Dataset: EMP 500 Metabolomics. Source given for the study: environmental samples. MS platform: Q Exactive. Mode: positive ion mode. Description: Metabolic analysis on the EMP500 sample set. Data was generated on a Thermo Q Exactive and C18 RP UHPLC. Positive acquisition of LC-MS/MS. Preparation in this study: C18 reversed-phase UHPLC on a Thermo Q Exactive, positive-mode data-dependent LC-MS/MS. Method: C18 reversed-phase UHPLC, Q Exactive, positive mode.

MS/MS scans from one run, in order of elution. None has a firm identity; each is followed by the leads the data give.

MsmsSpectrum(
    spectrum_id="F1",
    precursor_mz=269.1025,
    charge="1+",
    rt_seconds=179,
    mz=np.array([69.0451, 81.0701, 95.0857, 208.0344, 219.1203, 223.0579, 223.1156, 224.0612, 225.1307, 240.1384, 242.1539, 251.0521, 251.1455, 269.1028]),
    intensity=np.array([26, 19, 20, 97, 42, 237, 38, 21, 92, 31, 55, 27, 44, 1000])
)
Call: Low-mass fragments fit 95.0857 C7H11+, 81.0701 C6H9+, 69.0451 C3H5N2+.

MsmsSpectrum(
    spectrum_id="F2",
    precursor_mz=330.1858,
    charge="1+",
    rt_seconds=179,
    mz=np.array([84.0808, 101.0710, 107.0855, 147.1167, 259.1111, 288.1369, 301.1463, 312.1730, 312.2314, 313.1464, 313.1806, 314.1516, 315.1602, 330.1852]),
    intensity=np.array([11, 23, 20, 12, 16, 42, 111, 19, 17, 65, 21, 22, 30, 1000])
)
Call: Tentative composition C23H24NO+. A better scan would help confirm this.

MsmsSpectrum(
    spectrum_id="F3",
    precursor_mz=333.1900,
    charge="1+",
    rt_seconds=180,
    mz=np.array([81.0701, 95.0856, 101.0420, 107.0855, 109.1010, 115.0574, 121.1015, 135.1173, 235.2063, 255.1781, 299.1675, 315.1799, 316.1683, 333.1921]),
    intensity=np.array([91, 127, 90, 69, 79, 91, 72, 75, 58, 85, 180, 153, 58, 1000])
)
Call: Neutral losses: H2O to 315.1799. Low-mass fragments fit 135.1173 C10H15+, 121.1015 C9H13+, 109.1010 C8H13+, 107.0855 C8H11+, 95.0856 C7H11+, 81.0701 C6H9+.

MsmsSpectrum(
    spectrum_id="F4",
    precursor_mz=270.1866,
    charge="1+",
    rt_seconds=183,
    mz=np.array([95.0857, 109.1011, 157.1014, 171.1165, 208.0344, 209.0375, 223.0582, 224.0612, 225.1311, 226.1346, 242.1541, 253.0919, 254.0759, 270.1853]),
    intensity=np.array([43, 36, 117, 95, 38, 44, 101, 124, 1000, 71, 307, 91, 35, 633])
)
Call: Tentative composition C18H24NO+. A better scan would help confirm this.

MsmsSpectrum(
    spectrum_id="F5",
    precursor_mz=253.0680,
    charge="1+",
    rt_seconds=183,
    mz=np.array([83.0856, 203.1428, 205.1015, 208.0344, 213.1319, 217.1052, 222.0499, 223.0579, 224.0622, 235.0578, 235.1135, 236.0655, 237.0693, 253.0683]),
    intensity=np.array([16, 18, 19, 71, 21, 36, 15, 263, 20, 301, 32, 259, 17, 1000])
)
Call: Neutral losses: H2O to 235.0578, CH2O to 223.0579. Candidate ion formulas, none certain: C16H13OS+ 0.55; C10H14NaO6+ 0.23. Under C16H13OS+: fragment formulas: 235.0578 C16H11S+, 223.0579 C15H11S+, 205.1015 C16H13+.

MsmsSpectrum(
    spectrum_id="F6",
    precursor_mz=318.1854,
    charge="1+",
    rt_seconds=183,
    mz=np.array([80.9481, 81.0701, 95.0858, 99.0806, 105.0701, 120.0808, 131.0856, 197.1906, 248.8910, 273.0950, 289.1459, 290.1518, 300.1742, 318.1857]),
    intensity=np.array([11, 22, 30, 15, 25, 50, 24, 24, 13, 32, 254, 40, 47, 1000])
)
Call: Ion C22H24NO+, likely [M+H]+ of C22H23NO; structure open. Estimated probability 0.83.
Fragment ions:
- 81.0701 C6H9+
- 95.0858 C7H11+
- 99.0806 C6H11O+
- 105.0701 C8H9+
- 120.0808 C8H10N+
- 131.0856 C10H11+
- 289.1459 C20H19NO+•
- 300.1742 C22H22N+ (loss of H2O)
- 318.1857 C22H24NO+ (precursor)

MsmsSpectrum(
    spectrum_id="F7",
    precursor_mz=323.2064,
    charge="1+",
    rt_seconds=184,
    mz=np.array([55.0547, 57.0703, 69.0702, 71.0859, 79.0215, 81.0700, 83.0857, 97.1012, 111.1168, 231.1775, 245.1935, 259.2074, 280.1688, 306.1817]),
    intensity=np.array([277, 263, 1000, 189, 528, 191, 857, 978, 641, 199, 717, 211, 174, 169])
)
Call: Low-mass fragments fit 111.1168 C8H15+, 97.1012 C7H13+, 83.0857 C6H11+, 81.0700 C6H9+, 71.0859 C5H11+, 69.0702 C5H9+, 57.0703 C4H9+, 55.0547 C4H7+. Candidate ion formulas, none certain: C15H31O7+ 0.40.

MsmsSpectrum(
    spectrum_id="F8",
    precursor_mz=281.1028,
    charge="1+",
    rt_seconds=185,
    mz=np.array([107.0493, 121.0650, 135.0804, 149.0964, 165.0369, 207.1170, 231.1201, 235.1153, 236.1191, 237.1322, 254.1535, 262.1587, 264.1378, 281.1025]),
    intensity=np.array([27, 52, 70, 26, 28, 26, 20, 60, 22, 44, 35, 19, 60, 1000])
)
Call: Low-mass fragments fit 149.0964 C10H13O+, 135.0804 C9H11O+, 121.0650 C8H9O+, 107.0493 C7H7O+.

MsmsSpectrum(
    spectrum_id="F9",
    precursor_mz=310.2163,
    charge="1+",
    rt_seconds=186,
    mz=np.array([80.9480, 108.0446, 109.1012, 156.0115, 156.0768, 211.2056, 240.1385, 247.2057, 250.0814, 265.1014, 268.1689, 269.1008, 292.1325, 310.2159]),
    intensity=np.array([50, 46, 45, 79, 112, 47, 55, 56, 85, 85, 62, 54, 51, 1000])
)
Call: The ion is C21H28NO+. A better scan would help confirm this.

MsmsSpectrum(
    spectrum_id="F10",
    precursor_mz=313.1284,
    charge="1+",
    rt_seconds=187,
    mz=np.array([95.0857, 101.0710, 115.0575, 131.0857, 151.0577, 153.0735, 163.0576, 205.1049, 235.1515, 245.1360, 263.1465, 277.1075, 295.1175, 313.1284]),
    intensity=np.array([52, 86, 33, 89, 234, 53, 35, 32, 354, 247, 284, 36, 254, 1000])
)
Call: Neutral losses: H2O to 295.1175, 2 H2O to 277.1075. Low-mass fragments fit 131.0857 C10H11+, 101.0710 C4H9N2O+, 95.0857 C7H11+.

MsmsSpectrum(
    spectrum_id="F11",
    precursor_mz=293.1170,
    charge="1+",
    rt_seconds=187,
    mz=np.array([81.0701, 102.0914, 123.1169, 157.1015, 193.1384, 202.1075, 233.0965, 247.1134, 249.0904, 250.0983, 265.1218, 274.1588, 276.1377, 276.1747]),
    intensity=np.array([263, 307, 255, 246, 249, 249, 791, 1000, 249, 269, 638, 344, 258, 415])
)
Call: The ion is C19H17O3+.

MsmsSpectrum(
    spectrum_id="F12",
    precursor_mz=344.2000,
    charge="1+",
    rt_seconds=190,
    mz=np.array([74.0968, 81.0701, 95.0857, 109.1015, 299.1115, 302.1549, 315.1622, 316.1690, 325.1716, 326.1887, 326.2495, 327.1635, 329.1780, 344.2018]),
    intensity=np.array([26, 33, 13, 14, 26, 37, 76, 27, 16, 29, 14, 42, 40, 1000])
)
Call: Neutral losses: H2O to 326.1887, C2H4 to 316.1690. Low-mass fragments fit 109.1015 C8H13+, 95.0857 C7H11+, 81.0701 C6H9+, 74.0968 C4H12N+.

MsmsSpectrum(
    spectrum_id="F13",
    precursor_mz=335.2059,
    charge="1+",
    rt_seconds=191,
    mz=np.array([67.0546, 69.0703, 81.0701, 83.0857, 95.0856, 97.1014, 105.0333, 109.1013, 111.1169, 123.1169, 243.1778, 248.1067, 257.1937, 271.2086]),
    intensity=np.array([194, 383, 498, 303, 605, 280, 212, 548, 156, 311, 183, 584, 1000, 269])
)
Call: Low-mass fragments fit 123.1169 C9H15+, 111.1169 C8H15+, 109.1013 C8H13+, 97.1014 C7H13+, 95.0856 C7H11+, 83.0857 C6H11+, 81.0701 C6H9+, 69.0703 C5H9+, 67.0546 C5H7+.

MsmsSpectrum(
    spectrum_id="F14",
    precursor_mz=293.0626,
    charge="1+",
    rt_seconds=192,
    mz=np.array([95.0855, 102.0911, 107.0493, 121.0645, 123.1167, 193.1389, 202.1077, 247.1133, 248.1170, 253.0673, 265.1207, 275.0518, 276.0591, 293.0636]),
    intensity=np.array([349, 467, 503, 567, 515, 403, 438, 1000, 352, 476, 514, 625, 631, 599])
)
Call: Neutral losses: H2O to 275.0518. Low-mass fragments fit 107.0493 C7H7O+, 95.0855 C7H11+.

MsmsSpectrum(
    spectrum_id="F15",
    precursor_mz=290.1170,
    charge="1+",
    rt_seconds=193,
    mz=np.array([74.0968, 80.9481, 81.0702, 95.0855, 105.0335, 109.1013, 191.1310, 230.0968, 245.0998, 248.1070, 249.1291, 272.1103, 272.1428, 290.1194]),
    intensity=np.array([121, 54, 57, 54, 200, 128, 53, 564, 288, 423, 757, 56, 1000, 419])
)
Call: Neutral losses: C2H2O to 248.1070, C2H4O2 to 230.0968. Low-mass fragments fit 109.1013 C8H13+, 95.0855 C7H11+, 81.0702 C6H9+, 74.0968 C4H12N+.

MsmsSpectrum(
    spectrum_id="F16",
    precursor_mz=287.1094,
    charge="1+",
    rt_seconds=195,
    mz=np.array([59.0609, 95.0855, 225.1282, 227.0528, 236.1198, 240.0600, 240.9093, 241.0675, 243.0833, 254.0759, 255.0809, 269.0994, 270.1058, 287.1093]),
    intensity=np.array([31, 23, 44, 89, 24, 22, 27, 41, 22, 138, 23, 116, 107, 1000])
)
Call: Neutral losses: H2O to 269.0994, C2H6O to 241.0675. Low-mass fragments fit 95.0855 C7H11+, 59.0609 C2H7N2+.

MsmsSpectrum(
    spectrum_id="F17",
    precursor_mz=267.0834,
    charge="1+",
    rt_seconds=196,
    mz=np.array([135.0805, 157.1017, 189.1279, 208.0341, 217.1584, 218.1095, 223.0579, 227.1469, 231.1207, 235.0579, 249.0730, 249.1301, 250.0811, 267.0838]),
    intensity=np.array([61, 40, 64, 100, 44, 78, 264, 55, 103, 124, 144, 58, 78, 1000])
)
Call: Neutral losses: H2O to 249.0730, CH4O to 235.0579. Candidate ion formulas, none certain: C17H15OS+ 0.76. Under C17H15OS+: fragment formulas: 249.0730 C17H13S+, 235.0579 C16H11S+, 223.0579 C15H11S+, 135.0805 C9H11O+.

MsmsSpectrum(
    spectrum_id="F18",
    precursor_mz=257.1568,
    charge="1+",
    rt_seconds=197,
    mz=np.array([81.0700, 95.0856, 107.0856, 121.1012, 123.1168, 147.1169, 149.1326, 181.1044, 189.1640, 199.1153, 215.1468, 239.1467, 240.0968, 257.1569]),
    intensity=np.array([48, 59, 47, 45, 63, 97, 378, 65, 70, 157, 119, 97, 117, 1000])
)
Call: Tentative composition C14H25O2S+. Estimated probability 0.81.
Fragment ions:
- 81.0700 C6H9+
- 95.0856 C7H11+
- 107.0856 C8H11+
- 121.1012 C9H13+
- 123.1168 C9H15+
- 147.1169 C11H15+
- 149.1326 C11H17+
- 181.1044 C11H17S+ (loss of C3H8O2)
- 189.1640 C14H21+ (loss of H4O2S)
- 199.1153 C11H19OS+ (loss of C3H6O)
- 215.1468 C12H23OS+ (loss of C2H2O)
- 239.1467 C14H23OS+ (loss of H2O)
- 257.1569 C14H25O2S+ (precursor)

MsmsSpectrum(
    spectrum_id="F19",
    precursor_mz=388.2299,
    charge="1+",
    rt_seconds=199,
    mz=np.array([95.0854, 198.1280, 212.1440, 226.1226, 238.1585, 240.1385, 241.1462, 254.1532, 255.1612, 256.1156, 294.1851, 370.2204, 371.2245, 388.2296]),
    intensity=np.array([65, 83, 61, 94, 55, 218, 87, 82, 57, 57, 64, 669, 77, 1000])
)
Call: Neutral losses: H2O to 370.2204. Candidate ion formulas, none certain: C23H34NO2S+ 0.82. The first would be C23H33NO2S as [M+H]+. Under C23H34NO2S+: fragments: 370.2204 C23H32NOS+, 294.1851 C20H24NO+, 256.1156 C16H18NS+, 254.1532 C17H20NO+, 240.1385 C16H18NO+, 238.1585 C17H20N+, 226.1226 C15H16NO+, 212.1440 C15H18N+, 198.1280 C14H16N+, 95.0854 C7H11+.

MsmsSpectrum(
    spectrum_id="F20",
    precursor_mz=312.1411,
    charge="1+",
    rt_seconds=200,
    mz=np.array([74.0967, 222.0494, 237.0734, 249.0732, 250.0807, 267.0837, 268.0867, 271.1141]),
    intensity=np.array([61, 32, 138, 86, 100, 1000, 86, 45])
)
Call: Neutral losses: C2H7N to 267.0837. Candidate ion formulas, none certain: C19H22NOS+ 0.77. The first would be C19H21NOS as [M+H]+. Under C19H22NOS+: fragments: 267.0837 C17H15OS+, 249.0732 C17H13S+, 237.0734 C16H13S+, 74.0967 C4H12N+.

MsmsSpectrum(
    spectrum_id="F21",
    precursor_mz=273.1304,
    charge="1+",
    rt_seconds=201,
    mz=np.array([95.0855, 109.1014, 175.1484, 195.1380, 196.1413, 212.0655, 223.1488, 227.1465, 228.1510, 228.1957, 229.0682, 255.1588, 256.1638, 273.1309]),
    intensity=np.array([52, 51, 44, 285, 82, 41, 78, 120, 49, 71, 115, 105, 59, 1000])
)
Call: Low-mass fragments fit 109.1014 C8H13+, 95.0855 C7H11+.

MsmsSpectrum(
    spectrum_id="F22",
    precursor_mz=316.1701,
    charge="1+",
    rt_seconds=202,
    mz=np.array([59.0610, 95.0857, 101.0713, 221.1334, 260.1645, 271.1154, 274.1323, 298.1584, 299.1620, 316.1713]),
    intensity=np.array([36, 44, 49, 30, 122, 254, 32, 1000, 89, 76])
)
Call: Candidate ion formulas, none certain: C22H22NO+ 0.85. The first would be C22H21NO as [M+H]+. Under C22H22NO+: fragment formulas: 298.1584 C22H20N+, 95.0857 C7H11+.

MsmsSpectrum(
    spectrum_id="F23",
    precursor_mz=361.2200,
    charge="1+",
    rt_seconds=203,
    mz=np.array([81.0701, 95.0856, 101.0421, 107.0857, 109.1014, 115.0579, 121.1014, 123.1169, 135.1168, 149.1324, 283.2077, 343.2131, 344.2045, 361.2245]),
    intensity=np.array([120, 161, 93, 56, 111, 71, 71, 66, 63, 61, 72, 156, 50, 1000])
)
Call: Low-mass fragments fit 149.1324 C11H17+, 135.1168 C10H15+, 123.1169 C9H15+, 121.1014 C9H13+, 109.1014 C8H13+, 107.0857 C8H11+, 95.0856 C7H11+, 81.0701 C6H9+.

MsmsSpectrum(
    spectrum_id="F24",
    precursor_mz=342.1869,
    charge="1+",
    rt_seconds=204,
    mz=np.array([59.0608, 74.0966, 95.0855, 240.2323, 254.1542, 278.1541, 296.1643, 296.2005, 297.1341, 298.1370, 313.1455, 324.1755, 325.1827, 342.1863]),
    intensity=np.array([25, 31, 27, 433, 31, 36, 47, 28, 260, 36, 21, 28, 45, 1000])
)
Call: Low-mass fragments fit 95.0855 C7H11+, 74.0966 C4H12N+, 59.0608 C2H7N2+.

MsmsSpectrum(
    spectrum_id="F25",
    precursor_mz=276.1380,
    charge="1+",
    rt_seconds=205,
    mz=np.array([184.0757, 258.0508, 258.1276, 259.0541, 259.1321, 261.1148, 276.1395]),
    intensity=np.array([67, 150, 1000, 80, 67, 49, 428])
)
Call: Ion C19H18NO+, likely [M+H]+ of C19H17NO; structure open. Estimated probability 0.86.
Possible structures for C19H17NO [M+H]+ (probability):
- (4-methylphenyl)-phenyl-pyridin-2-ylmethanol, Cc1ccc(C(O)(c2ccccc2)c2ccccn2)cc1 (0.11)
- 1,2-diphenyl-1-pyridin-2-ylethanol, OC(Cc1ccccc1)(c1ccccc1)c1ccccn1 (0.09)
- other (0.80)
Fragment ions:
- 184.0757 C12H10NO+ (loss of C7H8)
- 258.1276 C19H16N+ (loss of H2O)
- 276.1395 C19H18NO+ (precursor)

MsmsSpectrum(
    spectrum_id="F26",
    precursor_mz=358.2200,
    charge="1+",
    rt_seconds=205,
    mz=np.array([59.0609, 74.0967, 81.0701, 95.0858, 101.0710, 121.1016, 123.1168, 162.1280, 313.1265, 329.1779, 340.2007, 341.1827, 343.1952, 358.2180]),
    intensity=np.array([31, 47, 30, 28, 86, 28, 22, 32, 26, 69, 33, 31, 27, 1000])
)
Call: Low-mass fragments fit 162.1280 C11H16N+, 123.1168 C9H15+, 121.1016 C9H13+, 101.0710 C4H9N2O+, 95.0858 C7H11+, 81.0701 C6H9+, 74.0967 C4H12N+, 59.0609 C2H7N2+.

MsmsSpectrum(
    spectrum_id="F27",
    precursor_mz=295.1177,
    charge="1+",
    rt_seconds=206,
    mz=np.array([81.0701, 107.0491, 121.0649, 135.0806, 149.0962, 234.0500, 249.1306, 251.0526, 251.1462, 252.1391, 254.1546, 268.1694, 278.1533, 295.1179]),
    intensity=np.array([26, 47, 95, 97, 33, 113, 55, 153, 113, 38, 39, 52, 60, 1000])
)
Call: Tentative composition C15H19O6+.

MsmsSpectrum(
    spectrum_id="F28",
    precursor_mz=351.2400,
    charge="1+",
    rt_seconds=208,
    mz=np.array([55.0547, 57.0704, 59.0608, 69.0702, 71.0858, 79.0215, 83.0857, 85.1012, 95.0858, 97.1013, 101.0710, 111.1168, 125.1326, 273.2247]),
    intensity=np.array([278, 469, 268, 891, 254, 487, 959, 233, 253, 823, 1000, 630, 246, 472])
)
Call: Low-mass fragments fit 125.1326 C9H17+, 111.1168 C8H15+, 101.0710 C4H9N2O+, 97.1013 C7H13+, 95.0858 C7H11+, 85.1012 C6H13+, 83.0857 C6H11+, 71.0858 C5H11+, 69.0702 C5H9+, 59.0608 C2H7N2+, 57.0704 C4H9+, 55.0547 C4H7+.

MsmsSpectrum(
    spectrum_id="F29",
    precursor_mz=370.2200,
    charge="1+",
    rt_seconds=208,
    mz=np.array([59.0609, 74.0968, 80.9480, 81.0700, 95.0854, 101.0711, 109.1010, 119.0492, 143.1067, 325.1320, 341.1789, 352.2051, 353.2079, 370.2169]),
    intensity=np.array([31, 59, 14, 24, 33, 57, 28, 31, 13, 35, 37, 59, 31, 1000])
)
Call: Low-mass fragments fit 143.1067 C8H15O2+, 109.1010 C8H13+, 101.0711 C4H9N2O+, 95.0854 C7H11+, 81.0700 C6H9+, 74.0968 C4H12N+, 59.0609 C2H7N2+.
